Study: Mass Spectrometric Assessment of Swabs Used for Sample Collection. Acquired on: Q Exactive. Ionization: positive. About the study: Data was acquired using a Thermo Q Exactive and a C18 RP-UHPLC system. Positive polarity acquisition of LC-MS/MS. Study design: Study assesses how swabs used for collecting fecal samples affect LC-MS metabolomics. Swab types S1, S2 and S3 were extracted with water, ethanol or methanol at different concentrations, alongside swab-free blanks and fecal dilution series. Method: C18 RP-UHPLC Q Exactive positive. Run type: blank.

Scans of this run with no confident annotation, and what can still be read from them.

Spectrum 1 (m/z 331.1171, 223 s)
95.0491 8 C6H7O+
95.0857 6 C7H11+
105.0702 8 C8H9+
107.0857 6 C8H11+
109.0649 6 C7H9O+
133.1014 5 C10H13+
135.0806 7 C9H11O+
137.0598 7 C8H9O2+
145.1014 6 C11H13+
151.0754 7 C9H11O2+
161.0961 5 C11H13O+
165.0693 7 C13H9+
183.0801 8 C13H11O+
211.0756 11 C14H11O2+
225.0918 6 C15H13O2+
238.0635 7 C15H10O3+•
243.1031 7
253.0865 9 C16H13O3+ (C2H6O3 lost)
256.0734 5 C15H12O4+•
271.0960 7 C16H15O4+ (C2H4O2 lost)
315.0862 5 C17H15O6+ (CH4 lost)
331.1176 100 C18H19O6+ (precursor)
What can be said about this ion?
C18H19O6+; most likely C18H18O6 as [M+H]+. No structure assigned.
Chance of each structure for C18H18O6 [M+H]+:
  0.05 COc1cc(C#Cc2cc(OC)c(O)c(OC)c2)cc(OC)c1O
  0.05 COc1cc(C(C=O)=Cc2cc(OC)c(O)c(OC)c2)ccc1O (in silico)
  0.04 COc1ccc(C=Cc2cc(OC)c3c(c2OC)OCO3)cc1O
  0.86 none of these

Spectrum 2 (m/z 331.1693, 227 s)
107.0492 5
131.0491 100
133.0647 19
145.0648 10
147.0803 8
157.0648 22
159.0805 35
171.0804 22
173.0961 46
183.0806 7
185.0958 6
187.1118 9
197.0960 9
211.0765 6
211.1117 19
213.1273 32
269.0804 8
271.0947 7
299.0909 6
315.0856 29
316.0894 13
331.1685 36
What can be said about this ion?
Candidate ion formulas, none certain: C23H23O2+ (77% of fragment height). If C23H23O2+: fragments: 213.1273 C15H17O+, 211.1117 C15H15O+, 197.0960 C14H13O+, 187.1118 C13H15O+, 185.0958 C13H13O+, 183.0806 C13H11O+, 173.0961 C12H13O+, 171.0804 C12H11O+, 159.0805 C11H11O+, 157.0648 C11H9O+, 147.0803 C10H11O+, 145.0648 C10H9O+, 133.0647 C9H9O+, 131.0491 C9H7O+, 107.0492 C7H7O+. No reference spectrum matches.

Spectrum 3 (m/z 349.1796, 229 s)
99.0441 5 C5H7O2+
107.0491 94 C7H7O+
108.0524 3
109.0648 3
121.0648 4 C8H9O+
133.0648 18 C9H9O+
144.0565 3
145.0648 15 C10H9O+
147.0804 17 C10H11O+
157.0650 3
159.0804 3
171.0804 3
173.0598 100 C11H9O2+
173.0969 3
174.0634 4
185.0961 6 C13H13O+
187.1119 8 C13H15O+
189.1274 9 C13H17O+
199.0754 3
207.0991 3
213.0918 4
305.1521 4
What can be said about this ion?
Tentative composition C23H25O3+.

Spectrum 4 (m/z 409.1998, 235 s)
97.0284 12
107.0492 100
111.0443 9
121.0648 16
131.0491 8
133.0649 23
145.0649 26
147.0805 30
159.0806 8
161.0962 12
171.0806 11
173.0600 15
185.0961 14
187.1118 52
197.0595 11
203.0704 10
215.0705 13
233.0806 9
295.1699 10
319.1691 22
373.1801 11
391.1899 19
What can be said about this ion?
Precursor loses H2O to 391.1899, 2 H2O to 373.1801. Candidate ion formulas, none certain: C25H29O5+ (100% of fragment height); C17H33N2O7S+ (93% of fragment height). If C25H29O5+: fragments: 391.1899 C25H27O4+, 373.1801 C25H25O3+, 319.1691 C22H23O2+, 295.1699 C20H23O2+, 233.0806 C13H13O4+, 215.0705 C13H11O3+, 203.0704 C12H11O3+, 197.0595 C13H9O2+, 187.1118 C13H15O+, 185.0961 C13H13O+, 173.0600 C11H9O2+, 171.0806 C12H11O+, 161.0962 C11H13O+, 159.0806 C11H11O+, 147.0805 C10H11O+, 145.0649 C10H9O+, 133.0649 C9H9O+, 131.0491 C9H7O+, 121.0648 C8H9O+, 111.0443 C6H7O2+, 107.0492 C7H7O+, 97.0284 C5H5O2+. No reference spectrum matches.

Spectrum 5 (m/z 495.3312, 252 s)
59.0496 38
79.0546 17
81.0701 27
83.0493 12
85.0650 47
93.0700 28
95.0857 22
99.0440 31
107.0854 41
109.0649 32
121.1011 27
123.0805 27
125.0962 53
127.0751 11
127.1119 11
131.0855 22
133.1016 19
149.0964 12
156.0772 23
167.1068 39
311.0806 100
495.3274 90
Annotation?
Small ions: 167.1068 C10H15O2+, 156.0772 C6H10N3O2+, 149.0964 C10H13O+, 133.1016 C10H13+, 131.0855 C10H11+, 127.1119 C8H15O+, 127.0751 C7H11O2+, 125.0962 C8H13O+, 123.0805 C8H11O+, 121.1011 C9H13+, 109.0649 C7H9O+, 107.0854 C8H11+, 99.0440 C5H7O2+, 95.0857 C7H11+, 93.0700 C7H9+, 85.0650 C5H9O+, 83.0493 C5H7O+, 81.0701 C6H9+, 79.0546 C6H7+, 59.0496 C3H7O+. No confident formula. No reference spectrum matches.

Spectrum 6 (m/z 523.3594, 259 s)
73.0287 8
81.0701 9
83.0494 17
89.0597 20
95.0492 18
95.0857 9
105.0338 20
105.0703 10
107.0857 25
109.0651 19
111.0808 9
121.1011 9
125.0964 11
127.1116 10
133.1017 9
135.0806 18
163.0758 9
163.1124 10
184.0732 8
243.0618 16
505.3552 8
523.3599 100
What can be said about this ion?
Small ions: 135.0806 C9H11O+, 133.1017 C10H13+, 127.1116 C8H15O+, 125.0964 C8H13O+, 121.1011 C9H13+, 111.0808 C7H11O+, 109.0651 C7H9O+, 107.0857 C8H11+, 105.0703 C8H9+, 95.0857 C7H11+, 95.0492 C6H7O+, 89.0597 C4H9O2+, 83.0494 C5H7O+, 81.0701 C6H9+, 73.0287 C3H5O2+. Commonly read as 89.0597 (polyethylene glycol unit), though other structures fit. No confident formula. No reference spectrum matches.

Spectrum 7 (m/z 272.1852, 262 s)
67.0545 18 C5H7+
71.0496 15 C4H7O+
72.0812 33 C4H10N+
81.0701 21 C6H9+
91.0544 10 C7H7+
93.0701 27 C7H9+
95.0855 57 C7H11+
99.0439 19 C5H7O2+
105.0699 17 C8H9+
107.0856 10 C8H11+
109.1013 42 C8H13+
118.0862 25 C5H12NO2+
119.0856 33 C9H11+
131.0855 10 C10H11+
133.1015 17 C10H13+
137.0962 28 C9H13O+
140.1072 24 C8H14NO+
145.1015 22 C11H13+
149.0974 12
155.1067 100 C9H15O2+
157.1019 10 C12H13+
213.1279 16
Which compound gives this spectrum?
C14H26NO4+; most likely C14H25NO4 as [M+H]+. No structure assigned. Likely class: Carboxylic acids and derivatives.

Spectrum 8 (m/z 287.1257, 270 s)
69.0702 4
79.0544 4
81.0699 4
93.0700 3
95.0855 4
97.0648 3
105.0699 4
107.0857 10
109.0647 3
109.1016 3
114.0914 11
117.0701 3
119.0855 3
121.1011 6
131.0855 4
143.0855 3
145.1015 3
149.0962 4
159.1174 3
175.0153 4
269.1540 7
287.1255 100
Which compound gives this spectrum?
Small ions: 159.1174 C12H15+, 149.0962 C10H13O+, 145.1015 C11H13+, 143.0855 C11H11+, 131.0855 C10H11+, 121.1011 C9H13+, 119.0855 C9H11+, 117.0701 C9H9+, 114.0914 C6H12NO+, 109.1016 C8H13+, 109.0647 C7H9O+, 107.0857 C8H11+, 105.0699 C8H9+, 97.0648 C6H9O+, 95.0855 C7H11+, 93.0700 C7H9+, 81.0699 C6H9+, 79.0544 C6H7+, 69.0702 C5H9+. No confident formula. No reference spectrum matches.

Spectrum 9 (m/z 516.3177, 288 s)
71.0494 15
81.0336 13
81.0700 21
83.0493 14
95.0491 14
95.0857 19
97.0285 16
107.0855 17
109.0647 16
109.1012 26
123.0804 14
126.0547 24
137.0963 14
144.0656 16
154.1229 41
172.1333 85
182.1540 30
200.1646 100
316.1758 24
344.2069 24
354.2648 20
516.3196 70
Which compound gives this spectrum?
Precursor loses C6H10O5 to 354.2648. Small ions: 172.1333 C9H18NO2+, 154.1229 C9H16NO+, 144.0656 C6H10NO3+, 137.0963 C9H13O+, 126.0547 C6H8NO2+, 123.0804 C8H11O+, 109.1012 C8H13+, 109.0647 C7H9O+, 107.0855 C8H11+, 97.0285 C5H5O2+, 95.0857 C7H11+, 95.0491 C6H7O+, 83.0493 C5H7O+, 81.0700 C6H9+, 81.0336 C5H5O+, 71.0494 C4H7O+. Candidate ion formulas, none certain: C26H46NO9+ (100% of fragment height). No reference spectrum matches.

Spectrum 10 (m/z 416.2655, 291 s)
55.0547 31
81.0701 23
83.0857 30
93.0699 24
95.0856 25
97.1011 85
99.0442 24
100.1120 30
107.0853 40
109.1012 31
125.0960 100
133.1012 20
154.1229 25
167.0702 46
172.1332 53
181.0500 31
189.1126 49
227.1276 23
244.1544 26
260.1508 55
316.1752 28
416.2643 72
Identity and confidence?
Small ions: 172.1332 C9H18NO2+, 154.1229 C9H16NO+, 133.1012 C10H13+, 125.0960 C8H13O+, 109.1012 C8H13+, 107.0853 C8H11+, 100.1120 C6H14N+, 99.0442 C5H7O2+, 97.1011 C7H13+, 95.0856 C7H11+, 93.0699 C7H9+, 83.0857 C6H11+, 81.0701 C6H9+, 55.0547 C4H7+. No confident formula. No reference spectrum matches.

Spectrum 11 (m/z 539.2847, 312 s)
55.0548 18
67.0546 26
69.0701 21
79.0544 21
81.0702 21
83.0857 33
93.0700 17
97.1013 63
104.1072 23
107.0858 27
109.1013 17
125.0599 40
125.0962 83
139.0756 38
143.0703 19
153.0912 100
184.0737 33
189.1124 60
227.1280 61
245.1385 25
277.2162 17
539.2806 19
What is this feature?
Small ions: 153.0912 C9H13O2+, 143.0703 C7H11O3+, 139.0756 C8H11O2+, 125.0962 C8H13O+, 125.0599 C7H9O2+, 109.1013 C8H13+, 107.0858 C8H11+, 104.1072 C5H14NO+, 97.1013 C7H13+, 93.0700 C7H9+, 83.0857 C6H11+, 81.0702 C6H9+, 79.0544 C6H7+, 69.0701 C5H9+, 67.0546 C5H7+, 55.0548 C4H7+. Commonly read as 104.1072 (choline), though other structures fit. No confident formula. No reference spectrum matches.

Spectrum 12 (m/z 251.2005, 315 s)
55.0547 13 C4H7+
57.0704 19 C4H9+
67.0546 30 C5H7+
69.0703 25 C5H9+
71.0859 30 C5H11+
79.0545 18 C6H7+
81.0701 40 C6H9+
93.0699 38 C7H9+
95.0856 48 C7H11+
97.0649 23 C6H9O+
98.9842 60
99.0805 30 C6H11O+
107.0856 29 C8H11+
109.1014 27 C8H13+
121.1013 27 C9H13+
125.0961 13 C8H13O+
127.1118 22 C8H15O+
133.1012 15 C10H13+
135.1169 24 C10H15+
137.0963 23 C9H13O+
233.1904 21 C16H25O+ (H2O lost)
251.2006 100 C16H27O2+ (precursor)
Best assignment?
Composition C16H27O2+; not identified further.

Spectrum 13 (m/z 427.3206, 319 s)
55.0548 28 C4H7+
59.0496 23 C3H7O+
67.0546 39 C5H7+
69.0702 14 C5H9+
81.0702 46 C6H9+
83.0494 28 C5H7O+
83.0859 42 C6H11+
93.0701 38 C7H9+
95.0856 37 C7H11+
97.1013 70 C7H13+
99.0441 22 C5H7O2+
105.0700 26 C8H9+
107.0857 49 C8H11+
109.1013 61 C8H13+
119.0861 23 C9H11+
121.1012 41 C9H13+
123.1171 13 C9H15+
125.0962 100 C8H13O+
133.1015 28 C10H13+
147.1166 21 C11H15+
159.1175 23 C12H15+
189.1121 67
Best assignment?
C28H43O3+; most likely C28H42O3 as [M+H]+. No structure assigned.

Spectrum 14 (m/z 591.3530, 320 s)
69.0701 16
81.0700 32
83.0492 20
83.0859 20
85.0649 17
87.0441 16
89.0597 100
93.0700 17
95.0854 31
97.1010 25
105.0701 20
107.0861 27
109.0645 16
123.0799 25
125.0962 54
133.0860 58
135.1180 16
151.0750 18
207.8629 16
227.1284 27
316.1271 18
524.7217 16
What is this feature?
Candidate ion formulas, none certain: C33H51O9+ (88% of fragment height). If C33H51O9+: fragment formulas: 227.1284 C12H19O4+, 151.0750 C9H11O2+, 125.0962 C8H13O+, 123.0799 C8H11O+, 109.0645 C7H9O+, 107.0861 C8H11+, 105.0701 C8H9+, 97.1010 C7H13+, 95.0854 C7H11+, 93.0700 C7H9+, 87.0441 C4H7O2+, 85.0649 C5H9O+, 83.0859 C6H11+, 83.0492 C5H7O+, 81.0700 C6H9+, 69.0701 C5H9+. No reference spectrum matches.

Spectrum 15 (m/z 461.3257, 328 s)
69.0703 52 C5H9+
81.0703 56 C6H9+
89.0599 30
93.0700 60 C7H9+
95.0855 68 C7H11+
99.0444 33 C5H7O2+
99.0807 29 C6H11O+
107.0858 72 C8H11+
109.1014 61 C8H13+
111.0805 26 C7H11O+
119.0857 33 C9H11+
121.1013 60 C9H13+
123.0807 54 C8H11O+
123.1168 25 C9H15+
125.0962 100 C8H13O+
127.1117 26 C8H15O+
133.1013 56 C10H13+
135.0805 31 C9H11O+
147.1175 28 C11H15+
159.1172 49 C12H15+
163.1121 55 C11H15O+
171.1167 26 C13H15+
Identity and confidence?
C28H45O5+; most likely C28H44O5 as [M+H]+. No structure assigned.

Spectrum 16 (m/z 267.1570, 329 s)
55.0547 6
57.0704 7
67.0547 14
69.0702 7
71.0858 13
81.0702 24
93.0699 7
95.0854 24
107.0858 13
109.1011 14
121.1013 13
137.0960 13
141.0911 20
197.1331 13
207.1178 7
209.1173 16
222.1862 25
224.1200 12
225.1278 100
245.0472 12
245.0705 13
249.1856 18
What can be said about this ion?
Small ions: 141.0911 C8H13O2+, 109.1011 C8H13+, 95.0854 C7H11+, 81.0702 C6H9+, 71.0858 C5H11+, 69.0702 C5H9+, 67.0547 C5H7+, 57.0704 C4H9+, 55.0547 C4H7+. No confident formula. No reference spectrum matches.

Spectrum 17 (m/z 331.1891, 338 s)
69.0703 2 C5H9+
71.0860 2 C5H11+
81.0702 3 C6H9+
93.0698 8 C7H9+
95.0493 6 C6H7O+
95.0856 7 C7H11+
105.0702 2 C8H9+
107.0856 2 C8H11+
109.0648 2 C7H9O+
109.1008 3 C8H13+
117.0700 2 C9H9+
119.0859 3 C9H11+
121.1012 4 C9H13+
133.1015 3 C10H13+
135.0806 2 C9H11O+
139.0756 2 C8H11O2+
145.1012 2 C11H13+
157.1017 2 C12H13+
161.0971 3 C11H13O+
233.0792 18 C11H14NaO4+ (C7H14 lost)
313.2172 7
331.1886 100 C18H28NaO4+ (precursor)
Annotation?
Tentative composition C18H28NaO4+. A better scan would help confirm this.

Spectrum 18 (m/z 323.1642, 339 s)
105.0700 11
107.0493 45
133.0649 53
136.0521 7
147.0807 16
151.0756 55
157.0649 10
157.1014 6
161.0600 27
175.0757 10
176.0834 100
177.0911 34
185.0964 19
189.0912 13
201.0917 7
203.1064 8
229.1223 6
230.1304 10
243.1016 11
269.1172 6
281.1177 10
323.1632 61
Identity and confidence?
Precursor loses C3H6 to 281.1177. Candidate ion formulas, none certain: C21H23O3+ (100% of fragment height). If C21H23O3+: fragments: 281.1177 C18H17O3+, 269.1172 C17H17O3+, 243.1016 C15H15O3+, 229.1223 C15H17O2+, 203.1064 C13H15O2+, 201.0917 C13H13O2+, 189.0912 C12H13O2+, 185.0964 C13H13O+, 177.0911 C11H13O2+, 175.0757 C11H11O2+, 161.0600 C10H9O2+, 157.1014 C12H13+, 157.0649 C11H9O+, 151.0756 C9H11O2+, 147.0807 C10H11O+, 133.0649 C9H9O+, 107.0493 C7H7O+, 105.0700 C8H9+. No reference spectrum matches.

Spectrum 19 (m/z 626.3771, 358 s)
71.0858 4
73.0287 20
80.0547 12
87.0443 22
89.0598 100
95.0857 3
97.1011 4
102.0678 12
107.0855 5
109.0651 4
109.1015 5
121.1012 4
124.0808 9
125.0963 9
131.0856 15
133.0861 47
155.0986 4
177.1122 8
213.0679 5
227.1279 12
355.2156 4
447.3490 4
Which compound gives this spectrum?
Small ions: 133.0861 C6H13O3+, 131.0856 C10H11+, 125.0963 C8H13O+, 89.0598 C4H9O2+, 87.0443 C4H7O2+, 73.0287 C3H5O2+. Commonly read as 133.0861 (polyethylene glycol unit), 89.0598 (polyethylene glycol unit), though other structures fit. No confident formula. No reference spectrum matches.

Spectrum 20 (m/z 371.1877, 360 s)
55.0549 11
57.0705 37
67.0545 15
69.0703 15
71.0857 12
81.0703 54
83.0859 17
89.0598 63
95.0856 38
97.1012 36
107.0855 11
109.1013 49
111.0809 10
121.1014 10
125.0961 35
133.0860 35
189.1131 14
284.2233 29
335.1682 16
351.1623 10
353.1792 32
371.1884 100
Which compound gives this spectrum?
Precursor loses 2 H2O to 335.1682. Small ions: 133.0860 C6H13O3+, 125.0961 C8H13O+, 121.1014 C9H13+, 111.0809 C7H11O+, 109.1013 C8H13+, 107.0855 C8H11+, 97.1012 C7H13+, 95.0856 C7H11+, 89.0598 C4H9O2+, 83.0859 C6H11+, 81.0703 C6H9+, 71.0857 C5H11+, 69.0703 C5H9+, 67.0545 C5H7+, 57.0705 C4H9+. Commonly read as 133.0860 (polyethylene glycol unit), 89.0598 (polyethylene glycol unit), though other structures fit. No confident formula. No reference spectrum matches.

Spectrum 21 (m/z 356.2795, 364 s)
57.0704 15 C4H9+
60.0449 13 C2H6NO+
67.0547 11 C5H7+
69.0702 14 C5H9+
81.0701 20 C6H9+
83.0857 14 C6H11+
95.0857 20 C7H11+
107.0857 16 C8H11+
109.1016 7 C8H13+
121.1013 14 C9H13+
128.1437 13 C8H18N+
142.1592 100 C9H20N+
184.1705 28 C11H22NO+
187.1116 22 C13H15O+
231.0544 15
249.0649 27
261.2220 26 C18H29O+ (C2H9NO3 lost)
278.2481 22 C18H32NO+ (C2H6O3 lost)
296.2584 63 C18H34NO2+ (C2H4O2 lost)
315.1962 31
338.2699 16 C20H36NO3+ (H2O lost)
356.2802 81 C20H38NO4+ (precursor)
Which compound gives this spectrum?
C20H38NO4+; most likely C20H37NO4 as [M+H]+. No structure assigned.

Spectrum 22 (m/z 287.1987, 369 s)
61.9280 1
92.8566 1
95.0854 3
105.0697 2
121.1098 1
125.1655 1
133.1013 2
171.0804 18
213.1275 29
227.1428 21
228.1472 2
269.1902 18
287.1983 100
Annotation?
Small ions: 133.1013 C10H13+, 105.0697 C8H9+, 95.0854 C7H11+. No confident formula. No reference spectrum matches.
